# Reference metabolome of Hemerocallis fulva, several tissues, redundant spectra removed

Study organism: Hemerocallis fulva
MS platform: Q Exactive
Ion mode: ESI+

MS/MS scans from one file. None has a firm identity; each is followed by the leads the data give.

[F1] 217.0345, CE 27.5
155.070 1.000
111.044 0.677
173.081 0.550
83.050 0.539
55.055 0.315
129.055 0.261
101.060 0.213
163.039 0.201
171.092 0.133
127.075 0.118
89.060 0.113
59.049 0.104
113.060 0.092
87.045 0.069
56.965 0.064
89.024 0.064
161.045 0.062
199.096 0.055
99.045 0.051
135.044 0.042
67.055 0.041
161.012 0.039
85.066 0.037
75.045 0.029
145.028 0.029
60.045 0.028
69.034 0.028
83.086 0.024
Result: Fragments with one fitting formula: 161.045 C6H9O5+, 129.055 C6H9O3+, 113.060 C6H9O2+, 111.044 C6H7O2+, 99.045 C5H7O2+, 59.049 C3H7O+, 55.055 C4H7+.

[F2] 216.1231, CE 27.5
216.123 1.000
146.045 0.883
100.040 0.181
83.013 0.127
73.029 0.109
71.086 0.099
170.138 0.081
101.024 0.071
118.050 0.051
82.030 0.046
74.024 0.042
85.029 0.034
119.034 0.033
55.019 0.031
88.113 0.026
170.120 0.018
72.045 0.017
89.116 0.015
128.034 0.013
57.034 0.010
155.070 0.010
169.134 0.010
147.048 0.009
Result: Likely formula C10H17NO4 ([M+H]+, ion C10H18NO4+). (p = 0.82).
Assigned peaks: 71.086 C5H11+ | 73.029 C3H5O2+ | 74.024 C2H4NO2+ | 82.030 C4H4NO+ | 83.013 C4H3O2+ | 100.040 C4H6NO2+ | 101.024 C4H5O3+ | 118.050 C4H8NO3+ loss of C6H10O | 146.045 C5H8NO4+ loss of C5H10 | 216.123 C10H18NO4+ precursor

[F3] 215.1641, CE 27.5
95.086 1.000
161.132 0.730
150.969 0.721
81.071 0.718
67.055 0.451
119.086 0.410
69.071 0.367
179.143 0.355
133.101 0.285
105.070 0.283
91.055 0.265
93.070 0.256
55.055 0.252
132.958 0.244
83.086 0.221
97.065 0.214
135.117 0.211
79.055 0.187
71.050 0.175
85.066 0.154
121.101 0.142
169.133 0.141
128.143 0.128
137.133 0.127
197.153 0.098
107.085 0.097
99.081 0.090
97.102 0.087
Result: Likely formula C12H22O3 ([M+H]+, ion C12H23O3+). (p = 0.84).
Assigned peaks: 55.055 C4H7+ | 67.055 C5H7+ | 69.071 C5H9+ | 71.050 C4H7O+ | 79.055 C6H7+ | 81.071 C6H9+ | 83.086 C6H11+ | 85.066 C5H9O+ | 91.055 C7H7+ | 93.070 C7H9+ | 95.086 C7H11+ | 97.065 C6H9O+ | 97.102 C7H13+ | 99.081 C6H11O+ | 105.070 C8H9+ | 107.085 C8H11+ | 119.086 C9H11+ loss of C3H12O3 | 121.101 C9H13+ loss of C3H10O3 | 133.101 C10H13+ loss of C2H10O3 | 135.117 C10H15+ loss of C2H8O3 | 137.133 C10H17+ loss of C2H6O3 | 161.132 C12H17+ loss of 3 H2O | 179.143 C12H19O+ loss of 2 H2O | 197.153 C12H21O2+ loss of H2O

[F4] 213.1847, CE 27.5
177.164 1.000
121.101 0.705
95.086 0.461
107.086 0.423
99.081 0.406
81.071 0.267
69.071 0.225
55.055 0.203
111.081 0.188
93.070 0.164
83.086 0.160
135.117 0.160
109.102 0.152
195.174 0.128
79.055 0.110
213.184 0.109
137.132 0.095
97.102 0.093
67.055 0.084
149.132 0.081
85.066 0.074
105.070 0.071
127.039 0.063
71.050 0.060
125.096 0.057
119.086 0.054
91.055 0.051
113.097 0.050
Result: Likely formula C13H24O2 ([M+H]+, ion C13H25O2+). (p = 0.89).
Assigned peaks: 55.055 C4H7+ | 67.055 C5H7+ | 69.071 C5H9+ | 71.050 C4H7O+ | 79.055 C6H7+ | 81.071 C6H9+ | 83.086 C6H11+ | 85.066 C5H9O+ | 91.055 C7H7+ | 93.070 C7H9+ | 95.086 C7H11+ | 97.102 C7H13+ | 99.081 C6H11O+ | 105.070 C8H9+ | 107.086 C8H11+ | 109.102 C8H13+ | 111.081 C7H11O+ | 113.097 C7H13O+ | 125.096 C8H13O+ loss of C5H12O | 135.117 C10H15+ loss of C3H10O2 | 137.132 C10H17+ loss of C3H8O2 | 149.132 C11H17+ loss of C2H8O2 | 177.164 C13H21+ loss of 2 H2O | 195.174 C13H23O+ loss of H2O | 213.184 C13H25O2+ precursor

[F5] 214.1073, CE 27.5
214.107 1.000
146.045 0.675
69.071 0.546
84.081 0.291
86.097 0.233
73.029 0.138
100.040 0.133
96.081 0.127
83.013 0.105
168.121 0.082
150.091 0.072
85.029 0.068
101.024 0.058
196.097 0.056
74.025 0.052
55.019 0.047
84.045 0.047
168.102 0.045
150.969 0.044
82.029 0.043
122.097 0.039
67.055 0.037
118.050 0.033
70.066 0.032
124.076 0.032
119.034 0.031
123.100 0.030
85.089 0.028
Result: Likely formula C10H15NO4 ([M+H]+, ion C10H16NO4+). (p = 0.70).
Assigned peaks: 55.019 C3H3O+ | 67.055 C5H7+ | 69.071 C5H9+ | 70.066 C4H8N+ | 73.029 C3H5O2+ | 74.025 C2H4NO2+ | 82.029 C4H4NO+ | 83.013 C4H3O2+ | 84.045 C4H6NO+ | 84.081 C5H10N+ | 85.029 C4H5O2+ | 86.097 C5H12N+ | 96.081 C6H10N+ | 100.040 C4H6NO2+ | 101.024 C4H5O3+ | 118.050 C4H8NO3+ loss of C6H8O | 119.034 C4H7O4+ loss of C6H9N | 122.097 C8H12N+ loss of C2H4O4 | 124.076 C7H10NO+ loss of C3H6O3 | 146.045 C5H8NO4+ loss of C5H8 | 150.091 C9H12NO+ loss of CH2O2 + H2O | 168.102 C9H14NO2+ loss of CH2O2 | 196.097 C10H14NO3+ loss of H2O | 214.107 C10H16NO4+ precursor

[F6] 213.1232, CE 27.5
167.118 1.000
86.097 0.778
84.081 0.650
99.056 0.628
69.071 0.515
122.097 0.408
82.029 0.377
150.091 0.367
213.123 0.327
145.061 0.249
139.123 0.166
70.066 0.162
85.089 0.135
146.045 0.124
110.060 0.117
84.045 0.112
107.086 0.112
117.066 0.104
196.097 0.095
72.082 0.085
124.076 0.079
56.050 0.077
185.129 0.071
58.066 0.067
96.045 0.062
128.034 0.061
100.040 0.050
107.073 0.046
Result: Best ion formula, uncertain: C10H17N2O3+. The call may need more than this one scan. (p = 0.84).
Assigned peaks: 56.050 C3H6N+ | 58.066 C3H8N+ | 69.071 C5H9+ | 70.066 C4H8N+ | 72.082 C4H10N+ | 82.029 C4H4NO+ | 84.045 C4H6NO+ | 84.081 C5H10N+ | 86.097 C5H12N+ | 96.045 C5H6NO+ | 99.056 C4H7N2O+ | 100.040 C4H6NO2+ | 107.086 C8H11+ | 110.060 C6H8NO+ | 117.066 C4H9N2O2+ loss of C6H8O | 122.097 C8H12N+ loss of C2H5NO3 | 124.076 C7H10NO+ loss of C3H7NO2 | 128.034 C5H6NO3+ loss of C5H11N | 139.123 C8H15N2+ loss of C2H2O3 | 145.061 C5H9N2O3+ loss of C5H8 | 150.091 C9H12NO+ loss of CH5NO2 | 167.118 C9H15N2O+ loss of CH2O2 | 185.129 C9H17N2O2+ loss of CO | 196.097 C10H14NO3+ loss of NH3 | 213.123 C10H17N2O3+ precursor

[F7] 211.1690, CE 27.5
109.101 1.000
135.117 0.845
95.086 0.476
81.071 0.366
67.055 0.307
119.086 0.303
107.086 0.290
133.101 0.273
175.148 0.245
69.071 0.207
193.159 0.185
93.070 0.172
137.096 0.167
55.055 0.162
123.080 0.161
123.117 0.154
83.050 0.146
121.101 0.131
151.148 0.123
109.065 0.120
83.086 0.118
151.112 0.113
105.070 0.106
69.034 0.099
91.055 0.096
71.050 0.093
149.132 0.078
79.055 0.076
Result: Likely formula C13H22O2 ([M+H]+, ion C13H23O2+). (p = 0.83).
Assigned peaks: 55.055 C4H7+ | 67.055 C5H7+ | 69.034 C4H5O+ | 69.071 C5H9+ | 71.050 C4H7O+ | 79.055 C6H7+ | 81.071 C6H9+ | 83.050 C5H7O+ | 83.086 C6H11+ | 91.055 C7H7+ | 93.070 C7H9+ | 95.086 C7H11+ | 105.070 C8H9+ | 107.086 C8H11+ | 109.065 C7H9O+ | 109.101 C8H13+ | 121.101 C9H13+ loss of C4H10O2 | 123.080 C8H11O+ loss of C5H12O | 123.117 C9H15+ loss of C4H8O2 | 133.101 C10H13+ loss of C3H10O2 | 135.117 C10H15+ loss of C3H8O2 | 137.096 C9H13O+ loss of C4H10O | 149.132 C11H17+ loss of C2H6O2 | 151.112 C10H15O+ loss of C3H8O | 151.148 C11H19+ loss of C2H4O2 | 175.148 C13H19+ loss of 2 H2O | 193.159 C13H21O+ loss of H2O

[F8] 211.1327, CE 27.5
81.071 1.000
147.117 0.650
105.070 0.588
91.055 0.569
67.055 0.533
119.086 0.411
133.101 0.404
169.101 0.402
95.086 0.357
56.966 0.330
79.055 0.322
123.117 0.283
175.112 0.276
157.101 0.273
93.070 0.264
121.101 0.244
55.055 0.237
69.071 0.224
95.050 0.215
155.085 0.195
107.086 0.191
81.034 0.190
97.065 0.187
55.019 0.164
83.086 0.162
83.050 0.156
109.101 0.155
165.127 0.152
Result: Tentatively the lipid FA 12:2;O2 (C12H20O4, [M+H-H2O]+). (p = 0.57).
Assigned peaks: 55.019 C3H3O+ | 55.055 C4H7+ | 67.055 C5H7+ | 69.071 C5H9+ | 79.055 C6H7+ | 81.034 C5H5O+ | 81.071 C6H9+ | 83.050 C5H7O+ | 83.086 C6H11+ | 91.055 C7H7+ | 93.070 C7H9+ | 95.050 C6H7O+ | 95.086 C7H11+ | 97.065 C6H9O+ | 105.070 C8H9+ | 107.086 C8H11+ | 109.101 C8H13+ | 119.086 C9H11+ loss of C3H8O3 | 121.101 C9H13+ loss of C3H6O3 | 123.117 C9H15+ loss of C3H4O3 | 133.101 C10H13+ loss of C2H6O3 | 147.117 C11H15+ loss of CH2O2 + H2O | 157.101 C12H13+ loss of 3 H2O | 165.127 C11H17O+ loss of CH2O2 | 175.112 C12H15O+ loss of 2 H2O

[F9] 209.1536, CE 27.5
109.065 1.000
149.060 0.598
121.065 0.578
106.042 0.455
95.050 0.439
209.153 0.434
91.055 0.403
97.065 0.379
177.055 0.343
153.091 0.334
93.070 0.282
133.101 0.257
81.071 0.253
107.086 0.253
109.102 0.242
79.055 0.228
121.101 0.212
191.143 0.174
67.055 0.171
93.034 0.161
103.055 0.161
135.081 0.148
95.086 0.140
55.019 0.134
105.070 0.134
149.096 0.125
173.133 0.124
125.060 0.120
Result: Likely formula C13H20O2 ([M+H]+, ion C13H21O2+). (p = 0.77).
Assigned peaks: 55.019 C3H3O+ | 67.055 C5H7+ | 79.055 C6H7+ | 81.071 C6H9+ | 91.055 C7H7+ | 93.034 C6H5O+ | 93.070 C7H9+ | 95.050 C6H7O+ | 95.086 C7H11+ | 97.065 C6H9O+ | 103.055 C8H7+ | 105.070 C8H9+ | 106.042 C7H6O+• | 107.086 C8H11+ | 109.065 C7H9O+ | 109.102 C8H13+ | 121.065 C8H9O+ loss of C5H12O | 121.101 C9H13+ loss of C4H8O2 | 125.060 C7H9O2+ loss of C6H12 | 133.101 C10H13+ loss of C3H8O2 | 135.081 C9H11O+ loss of C4H10O | 149.096 C10H13O+ loss of C3H8O | 153.091 C9H13O2+ loss of C4H8 | 173.133 C13H17+ loss of 2 H2O | 191.143 C13H19O+ loss of H2O | 209.153 C13H21O2+ precursor

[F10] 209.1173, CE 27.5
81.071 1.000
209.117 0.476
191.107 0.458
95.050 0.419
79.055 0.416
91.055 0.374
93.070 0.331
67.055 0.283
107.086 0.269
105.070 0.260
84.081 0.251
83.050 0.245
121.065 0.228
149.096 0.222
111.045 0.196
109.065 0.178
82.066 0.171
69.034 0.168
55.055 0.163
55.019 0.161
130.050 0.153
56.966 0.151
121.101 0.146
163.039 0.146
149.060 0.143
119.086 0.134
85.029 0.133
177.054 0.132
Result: Neutral losses: H2O to 191.107, C2H4O2 to 149.096. Fragments with one fitting formula: 149.096 C10H13O+, 121.101 C9H13+, 121.065 C8H9O+, 119.086 C9H11+, 111.045 C6H7O2+, 109.065 C7H9O+, 107.086 C8H11+, 105.070 C8H9+, 93.070 C7H9+.

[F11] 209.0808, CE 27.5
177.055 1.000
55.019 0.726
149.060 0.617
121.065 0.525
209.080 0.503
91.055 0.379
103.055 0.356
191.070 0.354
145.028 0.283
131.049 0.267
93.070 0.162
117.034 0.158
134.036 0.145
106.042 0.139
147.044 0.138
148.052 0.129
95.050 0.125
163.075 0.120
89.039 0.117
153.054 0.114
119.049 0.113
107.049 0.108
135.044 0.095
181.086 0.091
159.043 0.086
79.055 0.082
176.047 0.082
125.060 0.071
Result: [M+H]+ of C11H12O4, probably Sinapaldehyde, COc1cc(C=CC=O)cc(OC)c1O. Likely class: Phenols. (p = 0.84).
Possible structures for C11H12O4 [M+H]+ (probability): Sinapaldehyde, COc1cc(C=CC=O)cc(OC)c1O 84% | none of these 16%
Assigned peaks: 55.019 C3H3O+ | 79.055 C6H7+ | 89.039 C7H5+ | 91.055 C7H7+ benzyl/tropylium | 93.070 C7H9+ | 95.050 C6H7O+ | 103.055 C8H7+ | 106.042 C7H6O+• | 107.049 C7H7O+ | 117.034 C8H5O+ loss of C3H8O3 | 119.049 C8H7O+ loss of C3H6O3 | 121.065 C8H9O+ loss of C3H4O3 | 125.060 C7H9O2+ loss of C4H4O2 | 131.049 C9H7O+ loss of C2H6O3 | 134.036 C8H6O2+• | 135.044 C8H7O2+ loss of C3H6O2 | 145.028 C9H5O2+ loss of C2H8O2 | 147.044 C9H7O2+ coumaroyl acylium | 148.052 C9H8O2+• | 149.060 C9H9O2+ loss of C2H4O2 | 153.054 C8H9O3+ (piece *c1cc(OC)c(O)c(OC)c1) | 159.043 C10H7O2+ loss of CH6O2 | 163.075 C10H11O2+ loss of CH2O2 | 177.055 C10H9O3+ feruloyl acylium | 181.086 C10H13O3+ loss of CO | 191.070 C11H11O3+ loss of H2O | 209.080 C11H13O4+ precursor

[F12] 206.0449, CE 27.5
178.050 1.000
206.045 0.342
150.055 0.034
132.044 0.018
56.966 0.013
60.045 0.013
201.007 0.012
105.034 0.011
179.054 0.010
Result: [M+H]+ of C10H7NO4, probably xanthurenic acid, O=C(O)c1cc(O)c2cccc(O)c2n1. Likely class: Quinolines and derivatives. (p = 0.71).
Possible structures for C10H7NO4 [M+H]+ (probability): xanthurenic acid, O=C(O)c1cc(O)c2cccc(O)c2n1 71% | 6-hydroxykynurenic acid, O=C(O)c1cc(=O)c2cc(O)ccc2[nH]1 4% | none of these 25%
Assigned peaks: 178.050 C9H8NO3+ loss of CO | 206.045 C10H8NO4+ precursor

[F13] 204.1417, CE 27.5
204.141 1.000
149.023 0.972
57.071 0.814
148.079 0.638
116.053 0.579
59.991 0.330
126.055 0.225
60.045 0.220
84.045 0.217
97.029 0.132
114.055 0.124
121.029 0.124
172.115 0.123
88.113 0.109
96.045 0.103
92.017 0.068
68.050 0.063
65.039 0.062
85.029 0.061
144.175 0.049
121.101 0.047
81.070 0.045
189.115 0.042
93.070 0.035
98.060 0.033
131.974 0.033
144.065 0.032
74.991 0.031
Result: The ion is C10H22NOS+. (p = 1.00).
Assigned peaks: 57.071 C4H9+ | 59.991 CH2NS+ | 60.045 C2H6NO+ | 65.039 C5H5+ | 68.050 C4H6N+ | 81.070 C6H9+ | 84.045 C4H6NO+ | 88.113 C5H14N+ | 92.017 C2H6NOS+ | 116.053 C5H10NS+ loss of C5H12O | 121.101 C9H13+ loss of CH9NOS | 144.175 C9H22N+ loss of COS | 148.079 C6H14NOS+ loss of C4H8 | 172.115 C9H18NS+ loss of CH4O | 204.141 C10H22NOS+ precursor

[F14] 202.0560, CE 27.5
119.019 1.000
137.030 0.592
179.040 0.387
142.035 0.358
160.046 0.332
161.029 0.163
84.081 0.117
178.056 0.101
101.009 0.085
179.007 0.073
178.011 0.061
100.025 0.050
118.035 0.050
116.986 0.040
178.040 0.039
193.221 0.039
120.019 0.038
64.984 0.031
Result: Neutral losses: C2H2O to 160.046, C2H4O2 to 142.035.

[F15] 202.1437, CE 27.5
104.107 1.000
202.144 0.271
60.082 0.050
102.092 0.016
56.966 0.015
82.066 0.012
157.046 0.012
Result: Likely formula C10H19NO3 ([M+H]+, ion C10H20NO3+). (p = 0.89).
Assigned peaks: 60.082 C3H10N+ | 104.107 C5H14NO+ loss of C5H6O2 | 202.144 C10H20NO3+ precursor
